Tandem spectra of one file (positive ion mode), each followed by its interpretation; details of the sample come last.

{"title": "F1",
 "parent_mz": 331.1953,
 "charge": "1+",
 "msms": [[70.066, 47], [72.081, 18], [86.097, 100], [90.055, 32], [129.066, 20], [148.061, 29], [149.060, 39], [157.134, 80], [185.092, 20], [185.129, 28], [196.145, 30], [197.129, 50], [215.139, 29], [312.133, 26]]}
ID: Small ions: 129.066 C5H9N2O2+, 90.055 C3H8NO2+, 86.097 C5H12N+, 72.081 C4H10N+, 70.066 C4H8N+. Commonly read as 86.097 (leucine or isoleucine immonium), 70.066 (proline immonium), though other structures fit. Formula: undetermined. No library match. tR 0.6 min.

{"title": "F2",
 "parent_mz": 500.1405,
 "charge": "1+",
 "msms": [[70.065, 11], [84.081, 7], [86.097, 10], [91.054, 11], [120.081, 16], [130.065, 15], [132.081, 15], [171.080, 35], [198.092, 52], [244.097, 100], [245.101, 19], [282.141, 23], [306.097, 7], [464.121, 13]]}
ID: Likely formula C21H25NO13 ([M+H]+, ion C21H26NO13+). Estimated probability 0.72. tR 0.6 min.
Annotated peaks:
  m/z 70.065 C4H8N+
  m/z 84.081 C5H10N+
  m/z 86.097 C5H12N+
  m/z 91.054 C7H7+
  m/z 120.081 C8H10N+
  m/z 130.065 C9H8N+
  m/z 132.081 C9H10N+
  m/z 171.080 C12H11O+
  m/z 198.092 C13H12NO+
  m/z 244.097 C14H14NO3+
  m/z 306.097 C15H16NO6+
  m/z 464.121 C21H22NO11+ loss of 2 H2O

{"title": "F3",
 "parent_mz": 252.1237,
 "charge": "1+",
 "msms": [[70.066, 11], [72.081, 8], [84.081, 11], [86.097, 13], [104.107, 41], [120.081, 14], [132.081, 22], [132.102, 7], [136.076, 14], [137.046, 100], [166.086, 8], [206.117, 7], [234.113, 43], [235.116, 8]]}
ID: Best ion formula, uncertain: C13H18NO4+. This spectrum alone may not be enough to confirm it. Estimated probability 0.76. tR 0.6 min.
Annotated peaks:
  m/z 70.066 C4H8N+
  m/z 72.081 C4H10N+
  m/z 84.081 C5H10N+
  m/z 86.097 C5H12N+
  m/z 104.107 C5H14NO+
  m/z 120.081 C8H10N+
  m/z 132.081 C9H10N+
  m/z 132.102 C6H14NO2+
  m/z 136.076 C8H10NO+
  m/z 166.086 C9H12NO2+ loss of C4H6O2
  m/z 206.117 C12H16NO2+ loss of CH2O2
  m/z 234.113 C13H16NO3+ loss of H2O

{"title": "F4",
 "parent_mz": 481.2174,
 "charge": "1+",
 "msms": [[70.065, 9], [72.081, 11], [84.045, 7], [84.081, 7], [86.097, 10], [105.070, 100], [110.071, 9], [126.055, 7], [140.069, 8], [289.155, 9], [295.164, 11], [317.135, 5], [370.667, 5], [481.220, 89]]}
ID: Small ions: 105.070 C8H9+, 86.097 C5H12N+, 84.081 C5H10N+, 84.045 C4H6NO+, 72.081 C4H10N+, 70.065 C4H8N+. Formula: undetermined. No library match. tR 0.7 min.

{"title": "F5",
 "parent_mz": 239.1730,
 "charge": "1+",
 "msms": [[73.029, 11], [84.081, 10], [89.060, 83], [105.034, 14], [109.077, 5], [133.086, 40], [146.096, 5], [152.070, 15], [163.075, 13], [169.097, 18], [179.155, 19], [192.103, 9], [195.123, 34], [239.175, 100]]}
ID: Small ions: 89.060 C4H9O2+, 84.081 C5H10N+, 73.029 C3H5O2+. Commonly read as 89.060 (polyethylene glycol unit), though other structures fit. Formula: undetermined. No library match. tR 0.8 min.

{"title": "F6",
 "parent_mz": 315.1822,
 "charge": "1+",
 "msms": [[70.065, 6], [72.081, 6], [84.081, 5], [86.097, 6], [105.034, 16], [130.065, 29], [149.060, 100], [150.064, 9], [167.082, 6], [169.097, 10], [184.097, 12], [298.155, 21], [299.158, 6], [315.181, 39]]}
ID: Best ion formula, uncertain: C17H23N4O2+. This scan alone may not settle the call. Estimated probability 0.71. tR 0.8 min.
Annotated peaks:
  m/z 70.065 C4H8N+
  m/z 72.081 C4H10N+
  m/z 84.081 C5H10N+
  m/z 86.097 C5H12N+
  m/z 105.034 C7H5O+
  m/z 130.065 C9H8N+
  m/z 149.060 C9H9O2+
  m/z 167.082 C8H11N2O2+
  m/z 169.097 C8H13N2O2+
  m/z 298.155 C17H20N3O2+ loss of NH3
  m/z 315.181 C17H23N4O2+ precursor

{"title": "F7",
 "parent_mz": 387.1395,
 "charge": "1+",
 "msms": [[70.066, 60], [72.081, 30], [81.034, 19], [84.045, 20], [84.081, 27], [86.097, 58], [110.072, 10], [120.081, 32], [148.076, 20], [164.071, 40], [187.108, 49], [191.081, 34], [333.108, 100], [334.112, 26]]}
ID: Best ion formula, uncertain: C16H23N2O9+. Another ion of the same compound would help confirm this. Estimated probability 0.86. tR 1.5 min.
Annotated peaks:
  m/z 70.066 C4H8N+
  m/z 72.081 C4H10N+
  m/z 81.034 C5H5O+
  m/z 84.045 C4H6NO+
  m/z 84.081 C5H10N+
  m/z 86.097 C5H12N+
  m/z 120.081 C8H10N+
  m/z 148.076 C9H10NO+
  m/z 164.071 C9H10NO2+
  m/z 187.108 C8H15N2O3+
  m/z 191.081 C10H11N2O2+
  m/z 333.108 C16H17N2O6+ loss of 3 H2O

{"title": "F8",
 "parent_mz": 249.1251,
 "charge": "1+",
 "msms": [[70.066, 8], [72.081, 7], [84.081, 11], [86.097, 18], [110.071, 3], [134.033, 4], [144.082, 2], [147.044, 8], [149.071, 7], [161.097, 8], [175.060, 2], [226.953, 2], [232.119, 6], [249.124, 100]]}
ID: Small ions: 144.082 C10H10N+, 86.097 C5H12N+, 84.081 C5H10N+, 72.081 C4H10N+, 70.066 C4H8N+. Commonly read as 86.097 (leucine or isoleucine immonium), 84.081 (lysine or pipecolate immonium), 70.066 (proline immonium), though other structures fit. Formula: undetermined. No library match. tR 1.8 min.

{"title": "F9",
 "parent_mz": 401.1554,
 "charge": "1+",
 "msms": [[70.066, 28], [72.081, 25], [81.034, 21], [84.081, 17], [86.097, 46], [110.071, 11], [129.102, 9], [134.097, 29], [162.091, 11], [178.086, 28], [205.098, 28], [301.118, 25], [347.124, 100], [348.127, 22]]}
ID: Precursor loses 3 H2O to 347.124. Small ions: 134.097 C9H12N+, 86.097 C5H12N+, 84.081 C5H10N+, 81.034 C5H5O+, 72.081 C4H10N+, 70.066 C4H8N+. Commonly read as 86.097 (leucine or isoleucine immonium), 84.081 (lysine or pipecolate immonium), 70.066 (proline immonium), though other structures fit. Formula: undetermined. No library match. tR 1.8 min.

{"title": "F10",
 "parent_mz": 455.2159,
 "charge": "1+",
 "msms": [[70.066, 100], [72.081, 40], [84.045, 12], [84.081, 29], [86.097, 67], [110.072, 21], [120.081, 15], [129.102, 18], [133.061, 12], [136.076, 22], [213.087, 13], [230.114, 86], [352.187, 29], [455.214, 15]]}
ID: Best ion formula, uncertain: C20H31N4O8+. Another ion of the same compound would help confirm this. Estimated probability 0.65. tR 1.9 min.
Annotated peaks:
  m/z 70.066 C4H8N+
  m/z 72.081 C4H10N+
  m/z 84.045 C4H6NO+
  m/z 84.081 C5H10N+
  m/z 86.097 C5H12N+
  m/z 110.072 C5H8N3+
  m/z 120.081 C8H10N+
  m/z 129.102 C6H13N2O+
  m/z 133.061 C4H9N2O3+
  m/z 136.076 C8H10NO+
  m/z 213.087 C9H13N2O4+
  m/z 230.114 C9H16N3O4+
  m/z 352.187 C17H26N3O5+
  m/z 455.214 C20H31N4O8+ precursor

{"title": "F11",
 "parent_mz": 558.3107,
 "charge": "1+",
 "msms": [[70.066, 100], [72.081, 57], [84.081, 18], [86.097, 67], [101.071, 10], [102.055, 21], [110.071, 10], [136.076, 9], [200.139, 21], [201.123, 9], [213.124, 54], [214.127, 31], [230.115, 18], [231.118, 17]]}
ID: Small ions: 136.076 C8H10NO+, 102.055 C4H8NO2+, 101.071 C4H9N2O+, 86.097 C5H12N+, 84.081 C5H10N+, 72.081 C4H10N+, 70.066 C4H8N+. Commonly read as 86.097 (leucine or isoleucine immonium), 84.081 (lysine or pipecolate immonium), 70.066 (proline immonium), though other structures fit. Formula: undetermined. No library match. tR 1.9 min.

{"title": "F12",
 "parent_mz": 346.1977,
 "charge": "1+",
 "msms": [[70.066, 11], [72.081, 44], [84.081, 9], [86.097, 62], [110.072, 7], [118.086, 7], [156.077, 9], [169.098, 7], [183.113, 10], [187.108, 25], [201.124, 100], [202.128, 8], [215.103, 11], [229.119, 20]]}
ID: Tentatively Asp-Leu-Val, CC(C)CC(NC(=O)C(N)CC(=O)O)C(=O)NC(C(=O)O)C(C)C or a related isomer (C15H27N3O6, [M+H]+). Estimated probability 0.52. tR 1.9 min.
Annotated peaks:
  m/z 70.066 C4H8N+
  m/z 72.081 C4H10N+
  m/z 84.081 C5H10N+
  m/z 86.097 C5H12N+
  m/z 110.072 C5H8N3+
  m/z 118.086 C5H12NO2+
  m/z 156.077 C6H10N3O2+
  m/z 169.098 C8H13N2O2+
  m/z 183.113 C9H15N2O2+
  m/z 187.108 C8H15N2O3+
  m/z 201.124 C9H17N2O3+
  m/z 215.103 C9H15N2O4+
  m/z 229.119 C10H17N2O4+
Candidates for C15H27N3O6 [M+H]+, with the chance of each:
  8% Asp-Leu-Val, CC(C)CC(NC(=O)C(N)CC(=O)O)C(=O)NC(C(=O)O)C(C)C
  7% Asp-Ile-Val, CCC(C)C(NC(=O)C(N)CC(=O)O)C(=O)NC(C(=O)O)C(C)C
  85% not listed

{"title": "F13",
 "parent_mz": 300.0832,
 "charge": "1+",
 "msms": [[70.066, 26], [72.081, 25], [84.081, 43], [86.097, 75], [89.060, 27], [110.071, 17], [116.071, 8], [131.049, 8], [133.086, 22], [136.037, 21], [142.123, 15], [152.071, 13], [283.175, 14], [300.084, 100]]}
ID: Candidate ion formulas, none certain: C11H14N3O7+ (90% of fragment height). The first would be C11H13N3O7 as [M+H]+. Assuming C11H14N3O7+: peaks explained: 152.071 C8H10NO2+, 131.049 C9H7O+, 116.071 C5H10NO2+, 110.071 C5H8N3+, 89.060 C4H9O2+, 84.081 C5H10N+, 72.081 C4H10N+, 70.066 C4H8N+. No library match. tR 2.2 min.

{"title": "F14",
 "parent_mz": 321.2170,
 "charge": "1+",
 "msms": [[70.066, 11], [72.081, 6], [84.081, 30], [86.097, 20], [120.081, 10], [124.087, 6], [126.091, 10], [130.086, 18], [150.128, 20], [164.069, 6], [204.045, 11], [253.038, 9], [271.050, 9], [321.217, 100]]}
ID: Best ion formula, uncertain: C18H29N2O3+. Estimated probability 0.74. tR 2.3 min.
Annotated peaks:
  m/z 70.066 C4H8N+
  m/z 72.081 C4H10N+
  m/z 84.081 C5H10N+
  m/z 86.097 C5H12N+
  m/z 120.081 C8H10N+
  m/z 126.091 C7H12NO+
  m/z 130.086 C6H12NO2+
  m/z 150.128 C10H16N+
  m/z 321.217 C18H29N2O3+ precursor

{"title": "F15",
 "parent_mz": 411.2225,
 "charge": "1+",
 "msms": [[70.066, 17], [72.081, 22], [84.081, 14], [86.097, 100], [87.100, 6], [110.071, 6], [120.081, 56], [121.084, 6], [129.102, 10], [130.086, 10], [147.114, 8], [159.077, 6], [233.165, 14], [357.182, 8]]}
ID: Likely formula C17H32N4O6 ([M+Na]+, ion C17H32N4NaO6+). Another ion of the same compound would help confirm this. Estimated probability 0.74. tR 2.3 min.
Annotated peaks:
  m/z 70.066 C4H8N+
  m/z 72.081 C4H10N+
  m/z 84.081 C5H10N+
  m/z 86.097 C5H12N+
  m/z 110.071 C5H8N3+
  m/z 120.081 C8H10N+
  m/z 129.102 C6H13N2O+
  m/z 130.086 C6H12NO2+
  m/z 147.114 C6H15N2O2+
  m/z 159.077 C6H11N2O3+
  m/z 233.165 C14H21N2O+

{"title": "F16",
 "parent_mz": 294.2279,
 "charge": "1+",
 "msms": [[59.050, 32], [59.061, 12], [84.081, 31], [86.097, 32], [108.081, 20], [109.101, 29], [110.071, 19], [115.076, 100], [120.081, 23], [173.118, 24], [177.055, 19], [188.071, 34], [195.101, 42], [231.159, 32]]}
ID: Small ions: 110.071 C5H8N3+, 86.097 C5H12N+, 84.081 C5H10N+, 59.061 C2H7N2+, 59.050 C3H7O+. Commonly read as 110.071 (histidine immonium), 86.097 (leucine or isoleucine immonium), 84.081 (lysine or pipecolate immonium), though other structures fit. Formula: undetermined. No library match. tR 2.4 min.

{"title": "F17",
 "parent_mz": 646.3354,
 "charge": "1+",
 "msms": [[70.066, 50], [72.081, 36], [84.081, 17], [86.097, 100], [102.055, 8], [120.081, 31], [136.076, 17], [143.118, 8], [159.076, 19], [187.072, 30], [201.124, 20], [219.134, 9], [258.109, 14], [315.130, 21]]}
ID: Small ions: 159.076 C6H11N2O3+, 120.081 C8H10N+, 102.055 C4H8NO2+, 86.097 C5H12N+, 84.081 C5H10N+, 72.081 C4H10N+, 70.066 C4H8N+. Commonly read as 120.081 (phenylalanine immonium), 86.097 (leucine or isoleucine immonium), 84.081 (lysine or pipecolate immonium), though other structures fit. Formula: undetermined. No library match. tR 2.5 min.

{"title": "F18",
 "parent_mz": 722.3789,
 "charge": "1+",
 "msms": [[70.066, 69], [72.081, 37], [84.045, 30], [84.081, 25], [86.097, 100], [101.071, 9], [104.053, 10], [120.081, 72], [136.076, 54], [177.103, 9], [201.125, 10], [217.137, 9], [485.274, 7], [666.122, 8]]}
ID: Small ions: 136.076 C8H10NO+, 120.081 C8H10N+, 101.071 C4H9N2O+, 86.097 C5H12N+, 84.081 C5H10N+, 84.045 C4H6NO+, 72.081 C4H10N+, 70.066 C4H8N+. Commonly read as 136.076 (tyrosine immonium), 120.081 (phenylalanine immonium), 86.097 (leucine or isoleucine immonium), though other structures fit. Formula: undetermined. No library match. tR 2.5 min.

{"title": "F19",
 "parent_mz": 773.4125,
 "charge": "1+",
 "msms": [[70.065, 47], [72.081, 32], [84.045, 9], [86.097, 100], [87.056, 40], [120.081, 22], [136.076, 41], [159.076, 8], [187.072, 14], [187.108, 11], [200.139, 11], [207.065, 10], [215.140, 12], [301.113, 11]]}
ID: Small ions: 159.076 C6H11N2O3+, 120.081 C8H10N+, 87.056 C3H7N2O+, 86.097 C5H12N+, 84.045 C4H6NO+, 72.081 C4H10N+, 70.065 C4H8N+. Commonly read as 120.081 (phenylalanine immonium), 86.097 (leucine or isoleucine immonium), 70.065 (proline immonium), though other structures fit. Formula: undetermined. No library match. tR 2.6 min.

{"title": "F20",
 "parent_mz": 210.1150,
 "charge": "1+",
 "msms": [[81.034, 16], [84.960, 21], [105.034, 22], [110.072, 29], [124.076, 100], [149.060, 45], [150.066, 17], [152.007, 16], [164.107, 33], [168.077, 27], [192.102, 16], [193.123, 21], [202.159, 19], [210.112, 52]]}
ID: Formula: undetermined. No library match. tR 2.7 min.

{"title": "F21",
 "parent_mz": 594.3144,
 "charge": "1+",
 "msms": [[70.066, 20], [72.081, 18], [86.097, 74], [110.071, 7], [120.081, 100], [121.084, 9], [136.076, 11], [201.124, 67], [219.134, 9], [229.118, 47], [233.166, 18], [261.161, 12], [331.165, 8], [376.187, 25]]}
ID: Tentatively CC(C)CC(NC(=O)C(NC(=O)C(N)CCC(=O)O)C(C)C)C(=O)NC(Cc1ccccc1)C(=O)NC(CO)C(=O)O or a related isomer (C28H43N5O9, [M+H]+). Estimated probability 0.53. tR 2.7 min.
Annotated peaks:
  m/z 70.066 C4H8N+
  m/z 72.081 C4H10N+
  m/z 86.097 C5H12N+
  m/z 110.071 C5H8N3+
  m/z 120.081 C8H10N+
  m/z 136.076 C8H10NO+
  m/z 201.124 C9H17N2O3+
  m/z 219.134 C9H19N2O4+
  m/z 229.118 C10H17N2O4+
  m/z 233.166 C14H21N2O+
  m/z 261.161 C15H21N2O2+
  m/z 331.165 C18H23N2O4+
  m/z 376.187 C19H26N3O5+

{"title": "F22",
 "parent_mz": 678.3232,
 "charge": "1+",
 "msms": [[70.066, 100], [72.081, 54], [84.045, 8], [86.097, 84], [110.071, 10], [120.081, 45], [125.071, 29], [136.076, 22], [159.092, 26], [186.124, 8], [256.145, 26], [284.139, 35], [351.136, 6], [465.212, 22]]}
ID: Small ions: 159.092 C10H11N2+, 136.076 C8H10NO+, 120.081 C8H10N+, 110.071 C5H8N3+, 86.097 C5H12N+, 84.045 C4H6NO+, 72.081 C4H10N+, 70.066 C4H8N+. Commonly read as 159.092 (tryptophan immonium), 136.076 (tyrosine immonium), 120.081 (phenylalanine immonium), though other structures fit. Formula: undetermined. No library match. tR 2.8 min.

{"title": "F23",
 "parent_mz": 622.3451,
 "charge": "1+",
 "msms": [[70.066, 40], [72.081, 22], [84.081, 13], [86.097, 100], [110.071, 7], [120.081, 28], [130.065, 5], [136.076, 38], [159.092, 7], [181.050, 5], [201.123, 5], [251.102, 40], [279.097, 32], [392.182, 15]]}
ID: Small ions: 159.092 C10H11N2+, 130.065 C9H8N+, 120.081 C8H10N+, 110.071 C5H8N3+, 86.097 C5H12N+, 84.081 C5H10N+, 72.081 C4H10N+, 70.066 C4H8N+. Commonly read as 120.081 (phenylalanine immonium), 86.097 (leucine or isoleucine immonium), 70.066 (proline immonium), though other structures fit. Formula: undetermined. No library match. tR 2.9 min.

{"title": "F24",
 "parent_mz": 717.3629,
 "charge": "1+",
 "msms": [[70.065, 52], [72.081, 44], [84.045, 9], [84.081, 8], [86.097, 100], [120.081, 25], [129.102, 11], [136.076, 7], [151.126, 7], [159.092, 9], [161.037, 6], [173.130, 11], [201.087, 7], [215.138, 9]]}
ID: Small ions: 159.092 C10H11N2+, 120.081 C8H10N+, 86.097 C5H12N+, 84.081 C5H10N+, 84.045 C4H6NO+, 72.081 C4H10N+, 70.065 C4H8N+. Commonly read as 120.081 (phenylalanine immonium), 86.097 (leucine or isoleucine immonium), 70.065 (proline immonium), though other structures fit. Formula: undetermined. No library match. tR 3.0 min.

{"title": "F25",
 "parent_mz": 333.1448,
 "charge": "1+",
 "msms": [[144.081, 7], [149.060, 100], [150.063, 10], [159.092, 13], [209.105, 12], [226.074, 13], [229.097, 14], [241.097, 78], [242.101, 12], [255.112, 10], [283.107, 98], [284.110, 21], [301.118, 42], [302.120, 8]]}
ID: Likely formula C17H20N2O5 ([M+H]+, ion C17H21N2O5+). This scan alone may not settle the call. Estimated probability 0.86. tR 3.0 min.
Annotated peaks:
  m/z 144.081 C10H10N+
  m/z 149.060 C9H9O2+
  m/z 159.092 C10H11N2+
  m/z 209.105 C11H15NO3+•
  m/z 226.074 C13H10N2O2+•
  m/z 229.097 C13H13N2O2+
  m/z 241.097 C14H13N2O2+ loss of C3H8O3
  m/z 255.112 C15H15N2O2+ loss of C2H6O3
  m/z 283.107 C16H15N2O3+ loss of CH6O2
  m/z 301.118 C16H17N2O4+ loss of CH4O

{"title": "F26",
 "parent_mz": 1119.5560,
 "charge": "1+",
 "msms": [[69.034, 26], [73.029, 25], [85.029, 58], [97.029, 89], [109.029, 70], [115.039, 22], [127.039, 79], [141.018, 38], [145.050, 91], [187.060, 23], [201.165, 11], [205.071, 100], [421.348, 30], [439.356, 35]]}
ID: Small ions: 115.039 C5H7O3+, 109.029 C6H5O2+, 97.029 C5H5O2+, 85.029 C4H5O2+, 73.029 C3H5O2+, 69.034 C4H5O+. Formula: undetermined. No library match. tR 3.3 min.

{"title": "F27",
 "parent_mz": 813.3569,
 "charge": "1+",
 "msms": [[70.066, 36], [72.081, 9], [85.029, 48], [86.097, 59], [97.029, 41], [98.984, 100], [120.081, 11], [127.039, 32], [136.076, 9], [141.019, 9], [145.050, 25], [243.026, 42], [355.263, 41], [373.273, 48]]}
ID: Small ions: 136.076 C8H10NO+, 120.081 C8H10N+, 97.029 C5H5O2+, 86.097 C5H12N+, 85.029 C4H5O2+, 72.081 C4H10N+, 70.066 C4H8N+. Commonly read as 86.097 (leucine or isoleucine immonium), 70.066 (proline immonium), though other structures fit. Formula: undetermined. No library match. tR 3.3 min.

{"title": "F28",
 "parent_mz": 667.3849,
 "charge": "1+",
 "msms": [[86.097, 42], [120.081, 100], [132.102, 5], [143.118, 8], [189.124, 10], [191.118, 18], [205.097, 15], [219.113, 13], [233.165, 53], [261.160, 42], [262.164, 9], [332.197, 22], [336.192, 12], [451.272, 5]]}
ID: Small ions: 120.081 C8H10N+, 86.097 C5H12N+. Commonly read as 120.081 (phenylalanine immonium), 86.097 (leucine or isoleucine immonium), though other structures fit. Formula: undetermined. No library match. tR 3.4 min.

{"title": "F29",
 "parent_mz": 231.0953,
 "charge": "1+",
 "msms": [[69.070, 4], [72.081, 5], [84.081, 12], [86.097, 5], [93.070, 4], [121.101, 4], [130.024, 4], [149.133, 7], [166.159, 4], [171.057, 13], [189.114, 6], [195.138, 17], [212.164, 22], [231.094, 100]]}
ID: Small ions: 93.070 C7H9+, 72.081 C4H10N+. Formula: undetermined. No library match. tR 3.4 min.

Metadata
Source: Mus musculus
Acquired on: Q Exactive
Study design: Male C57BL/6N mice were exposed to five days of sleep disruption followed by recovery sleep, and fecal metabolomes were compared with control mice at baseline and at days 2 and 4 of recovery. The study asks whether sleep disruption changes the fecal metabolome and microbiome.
Strain: C57BL/6N
Method: C18 UHPLC, Q Exactive, positive mode
Material: feces
Project: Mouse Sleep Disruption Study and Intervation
